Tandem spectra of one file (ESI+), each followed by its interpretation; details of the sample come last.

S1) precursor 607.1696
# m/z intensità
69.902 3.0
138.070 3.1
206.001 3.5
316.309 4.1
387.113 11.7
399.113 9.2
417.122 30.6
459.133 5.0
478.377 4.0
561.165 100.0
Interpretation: Mass differences fit CH2O2 to 561.165. Formula candidates: C32H28N2NaO9+ (78% of fragment height); C34H27N2O9+ (78% of fragment height); C38H27N2O4S+ (78% of fragment height). RT 4.6 min.

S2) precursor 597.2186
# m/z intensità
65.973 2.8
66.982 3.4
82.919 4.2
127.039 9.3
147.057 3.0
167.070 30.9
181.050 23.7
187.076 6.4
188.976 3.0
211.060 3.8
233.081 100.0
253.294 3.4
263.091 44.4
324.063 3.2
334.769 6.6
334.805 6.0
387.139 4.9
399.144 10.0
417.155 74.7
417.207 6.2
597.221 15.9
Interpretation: [M+H]+ of C28H36O14; a weak lead is COc1cc(C(=O)C2COC(c3cc(OC)c(OC4OC(CO)C(O)C(O)C4O)c(OC)c3)C2CO)cc(OC)c1O or something close to it. Class: Lignan glycosides. Confidence 0.51. RT 4.6 min.
Peaks:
- 127.039 C6H7O3+
- 167.070 C9H11O3+
- 181.050 C9H9O4+
- 187.076 C12H11O2+
- 233.081 C13H13O4+
- 263.091 C14H15O5+
- 399.144 C22H23O7+ (C6H14O7 lost)
- 417.155 C22H25O8+ (C6H12O6 lost)
- 417.207 C27H29O4+ (CH8O10 lost)
- 597.221 C28H37O14+ (precursor)

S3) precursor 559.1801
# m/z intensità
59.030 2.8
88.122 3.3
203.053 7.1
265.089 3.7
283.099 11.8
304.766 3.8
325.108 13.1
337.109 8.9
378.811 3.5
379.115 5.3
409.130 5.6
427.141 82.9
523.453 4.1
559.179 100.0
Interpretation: Best ion formula, uncertain: C26H32NaO12+. This scan alone may not settle the call. Confidence 0.69. RT 4.6 min.
Peaks:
- 203.053 C6H12NaO6+
- 265.089 C8H18NaO8+
- 325.108 C19H17O5+
- 337.109 C20H17O5+
- 379.115 C20H20NaO6+ (C6H12O6 lost)
- 427.141 C23H23O8+ (C3H9NaO4 lost)
- 559.179 C26H32NaO12+ (precursor)

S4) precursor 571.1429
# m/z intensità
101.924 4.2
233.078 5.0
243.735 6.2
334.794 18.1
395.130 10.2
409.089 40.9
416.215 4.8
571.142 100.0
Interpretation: Best ion formula, uncertain: C26H28NaO13+. Confidence 0.65. RT 4.9 min.
Peaks:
- 233.078 C11H14NaO4+
- 409.089 C20H18NaO8+ (C6H10O5 lost)
- 571.142 C26H28NaO13+ (precursor)

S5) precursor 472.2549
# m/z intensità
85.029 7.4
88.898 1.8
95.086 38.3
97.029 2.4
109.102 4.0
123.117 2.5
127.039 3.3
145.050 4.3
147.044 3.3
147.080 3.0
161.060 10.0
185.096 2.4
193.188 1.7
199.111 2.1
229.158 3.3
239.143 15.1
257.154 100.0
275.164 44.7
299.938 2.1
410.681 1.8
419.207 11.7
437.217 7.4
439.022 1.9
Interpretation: Best ion formula, uncertain: C23H38NO9+. Confidence 0.74. RT 4.9 min.
Peaks:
- 85.029 C4H5O2+
- 95.086 C7H11+
- 145.050 C6H9O4+
- 161.060 C10H9O2+
- 239.143 C17H19O+
- 257.154 C17H21O2+
- 275.164 C17H23O3+ (C6H15NO6 lost)
- 419.207 C23H31O7+ (2 H2O + NH3 lost)
- 437.217 C23H33O8+ (H2O + NH3 lost)

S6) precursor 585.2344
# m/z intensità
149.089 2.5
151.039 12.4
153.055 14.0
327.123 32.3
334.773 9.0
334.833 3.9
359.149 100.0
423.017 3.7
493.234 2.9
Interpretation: Ion C31H37O11+, likely [M+H]+ of C31H36O11; structure open. Confidence 0.77. RT 4.9 min.
Peaks:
- 151.039 C8H7O3+
- 153.055 C8H9O3+
- 327.123 C19H19O5+
- 359.149 C20H23O6+

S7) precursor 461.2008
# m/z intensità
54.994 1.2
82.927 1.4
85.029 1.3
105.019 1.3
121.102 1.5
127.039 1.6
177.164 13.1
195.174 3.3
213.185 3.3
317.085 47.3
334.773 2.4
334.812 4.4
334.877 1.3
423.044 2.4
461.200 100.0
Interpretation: Formula candidates: C19H34NaO11+ (69% of fragment height). RT 5.0 min.

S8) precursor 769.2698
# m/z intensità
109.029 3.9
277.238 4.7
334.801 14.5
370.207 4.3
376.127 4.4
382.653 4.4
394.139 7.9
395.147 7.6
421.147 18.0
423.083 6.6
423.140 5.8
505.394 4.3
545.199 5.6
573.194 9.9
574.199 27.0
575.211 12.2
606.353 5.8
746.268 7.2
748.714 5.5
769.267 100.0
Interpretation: Ion C37H46NaO16+, likely [M+Na]+ of C37H46O16; structure open. This scan alone may not settle the call. Confidence 0.87. RT 5.1 min.
Peaks:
- 109.029 C6H5O2+
- 277.238 C15H33O4+
- 376.127 C21H21NaO5+•
- 394.139 C21H23NaO6+•
- 395.147 C21H24NaO6+
- 421.147 C19H26NaO9+
- 423.140 C22H24NaO7+
- 545.199 C26H34NaO11+
- 769.267 C37H46NaO16+ (precursor)

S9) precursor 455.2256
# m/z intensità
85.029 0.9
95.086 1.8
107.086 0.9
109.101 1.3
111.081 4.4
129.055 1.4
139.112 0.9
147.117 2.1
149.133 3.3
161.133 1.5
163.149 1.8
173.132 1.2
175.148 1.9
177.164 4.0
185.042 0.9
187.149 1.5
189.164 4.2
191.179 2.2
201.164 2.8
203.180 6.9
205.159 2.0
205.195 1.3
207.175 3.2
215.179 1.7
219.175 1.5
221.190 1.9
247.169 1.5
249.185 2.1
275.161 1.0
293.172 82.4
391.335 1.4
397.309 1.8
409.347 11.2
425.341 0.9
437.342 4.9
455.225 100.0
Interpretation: Best ion formula, uncertain: C21H36NaO9+. Confidence 0.54. RT 5.1 min.
Peaks:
- 111.081 C7H11O+
- 149.133 C11H17+
- 177.164 C13H21+
- 189.164 C14H21+
- 203.180 C15H23+
- 293.172 C15H26NaO4+ (C6H10O5 lost)
- 455.225 C21H36NaO9+ (precursor)

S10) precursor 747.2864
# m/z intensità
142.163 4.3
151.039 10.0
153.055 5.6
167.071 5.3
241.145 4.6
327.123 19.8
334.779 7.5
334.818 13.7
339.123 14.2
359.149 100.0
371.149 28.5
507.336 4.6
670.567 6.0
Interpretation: Ion C37H47O16+, likely [M+H]+ of C37H46O16; structure open. Confidence 0.71. RT 5.1 min.
Peaks:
- 151.039 C8H7O3+
- 153.055 C8H9O3+
- 167.071 C9H11O3+
- 241.145 C13H21O4+
- 327.123 C19H19O5+
- 339.123 C20H19O5+
- 359.149 C20H23O6+
- 371.149 C21H23O6+
Ranked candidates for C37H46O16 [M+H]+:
- COc1cc(C(O)C(CO)Oc2c(OC)cc(C3Oc4c(OC)cc(C=CCO)cc4C3COC3OC(CO)C(O)C(O)C3O)cc2OC)ccc1O 0.20
- none of these 0.80

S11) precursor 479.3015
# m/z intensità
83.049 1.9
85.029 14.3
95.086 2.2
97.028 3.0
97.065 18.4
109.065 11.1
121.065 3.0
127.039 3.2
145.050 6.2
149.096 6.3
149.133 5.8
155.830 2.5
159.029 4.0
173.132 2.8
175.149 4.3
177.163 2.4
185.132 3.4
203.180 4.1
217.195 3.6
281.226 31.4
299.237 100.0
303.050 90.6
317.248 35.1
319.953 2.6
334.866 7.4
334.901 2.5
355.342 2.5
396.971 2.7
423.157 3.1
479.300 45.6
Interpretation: Ion C27H43O7+, likely [M+H]+ of C27H42O7; structure open. Class: Steroids and steroid derivatives. Confidence 0.76. RT 6.0 min.
Peaks:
- 85.029 C4H5O2+
- 97.065 C6H9O+
- 109.065 C7H9O+
- 145.050 C6H9O4+
- 149.096 C10H13O+
- 149.133 C11H17+
- 159.029 C6H7O5+
- 175.149 C13H19+
- 203.180 C15H23+
- 281.226 C21H29+ (C6H14O7 lost)
- 299.237 C21H31O+ (C6H12O6 lost)
- 317.248 C21H33O2+ (C6H10O5 lost)
- 479.300 C27H43O7+ (precursor)

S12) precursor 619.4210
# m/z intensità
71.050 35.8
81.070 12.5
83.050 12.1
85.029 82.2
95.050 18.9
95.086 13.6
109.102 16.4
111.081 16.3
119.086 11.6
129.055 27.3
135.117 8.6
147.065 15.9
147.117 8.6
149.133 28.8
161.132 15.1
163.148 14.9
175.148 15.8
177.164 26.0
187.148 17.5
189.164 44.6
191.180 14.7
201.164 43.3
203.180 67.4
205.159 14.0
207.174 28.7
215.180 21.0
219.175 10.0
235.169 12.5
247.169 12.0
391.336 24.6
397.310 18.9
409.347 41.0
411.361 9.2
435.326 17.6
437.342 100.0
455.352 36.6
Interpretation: [M+H]+ of C36H58O8; a weak lead is CC1OC(OC2CCC3(C)C(CCC4(C)C3CC=C3C5CC(C)(C)CCC5(C(=O)O)CCC34C)C2(C)CO)C(O)C(O)C1O or something close to it. Confidence 0.51. RT 7.1 min.
Peaks:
- 71.050 C4H7O+
- 81.070 C6H9+
- 83.050 C5H7O+
- 85.029 C4H5O2+
- 95.050 C6H7O+
- 95.086 C7H11+
- 109.102 C8H13+
- 111.081 C7H11O+
- 119.086 C9H11+
- 129.055 C6H9O3+
- 135.117 C10H15+
- 147.065 C6H11O4+
- 147.117 C11H15+
- 149.133 C11H17+
- 161.132 C12H17+
- 163.148 C12H19+
- 175.148 C13H19+
- 177.164 C13H21+
- 187.148 C14H19+
- 189.164 C14H21+
- 191.180 C14H23+
- 201.164 C15H21+
- 203.180 C15H23+
- 205.159 C14H21O+
- 207.174 C14H23O+
- 215.180 C16H23+
- 219.175 C15H23O+
- 235.169 C15H23O2+
- 247.169 C16H23O2+
- 391.336 C29H43+
- 397.310 C27H41O2+
- 409.347 C29H45O+
- 411.361 C29H47O+
- 437.342 C30H45O2+ (C6H14O6 lost)
- 455.352 C30H47O3+ (C6H12O5 lost)
Ranked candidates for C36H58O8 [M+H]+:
- CC1OC(OC2CCC3(C)C(CCC4(C)C3CC=C3C5CC(C)(C)CCC5(C(=O)O)CCC34C)C2(C)CO)C(O)C(O)C1O 0.08
- CC1OC(OC(=O)C23CCC(C)(C)CC2C2=CCC4C5(C)CCC(O)C(C)(CO)C5CCC4(C)C2(C)CC3)C(O)C(O)C1O (in silico) 0.06
- CC(O)C(O)C(O)C(O)C1OCC2(C)C(CCC3(C)C2CCC2(C)C3CC=C3C4CC(C)(C)CCC4(C(=O)O)CCC32C)O1 0.05
- none of these 0.81

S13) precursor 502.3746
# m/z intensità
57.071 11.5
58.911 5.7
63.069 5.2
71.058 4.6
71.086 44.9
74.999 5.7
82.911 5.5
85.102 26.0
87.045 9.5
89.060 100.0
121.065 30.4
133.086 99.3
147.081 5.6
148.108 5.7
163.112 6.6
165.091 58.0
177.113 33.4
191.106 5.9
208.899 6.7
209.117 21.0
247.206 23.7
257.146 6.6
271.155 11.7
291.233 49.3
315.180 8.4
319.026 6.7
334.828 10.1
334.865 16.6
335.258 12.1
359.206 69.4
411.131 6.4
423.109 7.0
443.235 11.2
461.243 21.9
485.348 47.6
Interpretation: [M+NH4]+ of C27H48O7; a weak lead is CCCCCCCCCc1ccc(OCCOCCOCCOCCOCCOCCO)cc1 or something close to it. Class: Benzene and substituted derivatives. Confidence 0.51. RT 7.4 min.
Peaks:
- 57.071 C4H9+
- 71.086 C5H11+
- 85.102 C6H13+
- 87.045 C4H7O2+
- 121.065 C8H9O+
- 147.081 C10H11O+
- 163.112 C11H15O+
- 165.091 C10H13O2+
- 191.106 C12H15O2+
- 209.117 C12H17O3+
- 247.206 C17H27O+
- 271.155 C14H23O5+
- 315.180 C16H27O6+ (C11H25NO lost)
- 359.206 C18H31O7+ (C9H21N lost)
- 485.348 C27H49O7+ (NH3 lost)
Ranked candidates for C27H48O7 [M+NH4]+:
- CCCCCCC(C)(C)c1ccc(OCCOCCOCCOCCOCCOCCO)cc1 0.21
- CCCCCCCCCc1ccc(OCCOCCOCCOCCOCCOCCO)cc1 0.14
- none of these 0.65

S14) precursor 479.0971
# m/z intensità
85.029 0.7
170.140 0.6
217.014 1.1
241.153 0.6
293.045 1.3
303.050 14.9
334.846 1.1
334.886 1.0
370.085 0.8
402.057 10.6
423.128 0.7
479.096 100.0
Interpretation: Formula candidates: C25H19O10+ (71% of fragment height). The first would be C25H18O10 as [M+H]+. If C25H19O10+: main product ions: 303.050 C15H11O7+, 293.045 C17H9O5+, 85.029 C4H5O2+. RT 7.4 min.

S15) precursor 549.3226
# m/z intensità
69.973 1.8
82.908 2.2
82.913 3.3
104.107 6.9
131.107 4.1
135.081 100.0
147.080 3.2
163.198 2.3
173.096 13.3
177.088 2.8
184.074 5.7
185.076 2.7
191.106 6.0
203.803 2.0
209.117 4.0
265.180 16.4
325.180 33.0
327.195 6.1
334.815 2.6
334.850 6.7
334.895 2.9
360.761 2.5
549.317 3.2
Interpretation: Best ion formula, uncertain: C34H45O6+. Confidence 0.54. RT 7.4 min.
Peaks:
- 131.107 C7H15O2+
- 135.081 C9H11O+
- 173.096 C12H13O+
- 191.106 C12H15O2+
- 265.180 C16H25O3+
- 325.180 C21H25O3+
- 327.195 C21H27O3+
- 549.317 C34H45O6+ (precursor)

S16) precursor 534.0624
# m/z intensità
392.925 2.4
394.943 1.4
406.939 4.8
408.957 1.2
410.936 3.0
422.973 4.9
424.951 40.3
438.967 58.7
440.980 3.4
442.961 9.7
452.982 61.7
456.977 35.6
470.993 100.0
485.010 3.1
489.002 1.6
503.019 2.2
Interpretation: Reads as inorganic or metal-containing ion. Confidence 0.80. RT 7.4 min.

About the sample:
Organism or sample type: Anemone
MS platform: Orbitrap Fusion
This injection: setting: botanical garden, adult live plants; material: stem
Data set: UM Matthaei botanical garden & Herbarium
Keywords: Plant peptides
